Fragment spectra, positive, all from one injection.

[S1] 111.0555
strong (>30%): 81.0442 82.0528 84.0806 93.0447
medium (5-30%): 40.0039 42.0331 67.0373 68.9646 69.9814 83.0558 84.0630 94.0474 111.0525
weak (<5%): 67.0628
Ion C5H7N2O+, likely [M+H]+ of C5H6N2O; structure open. Retention 0.8 min.

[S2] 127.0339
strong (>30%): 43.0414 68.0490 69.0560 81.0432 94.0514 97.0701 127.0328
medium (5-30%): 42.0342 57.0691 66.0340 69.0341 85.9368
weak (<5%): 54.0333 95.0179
By mass alone: 68.0490 C4H6N+, 66.0340 C4H4N+, 42.0342 C2H4N+. No confident formula. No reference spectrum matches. Retention 0.9 min.

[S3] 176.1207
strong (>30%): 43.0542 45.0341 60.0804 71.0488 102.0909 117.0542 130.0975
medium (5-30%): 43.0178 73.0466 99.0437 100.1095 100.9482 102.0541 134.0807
By mass alone: 60.0804 C3H10N+, 43.0542 C3H7+. No confident formula. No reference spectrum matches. Retention 1.0 min.

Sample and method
Organism: Homo sapiens
Mass spectrometer: 6545 Q-TOF LC/MS
Dose: 5 uL injection
Method: reversed-phase LC
Dataset: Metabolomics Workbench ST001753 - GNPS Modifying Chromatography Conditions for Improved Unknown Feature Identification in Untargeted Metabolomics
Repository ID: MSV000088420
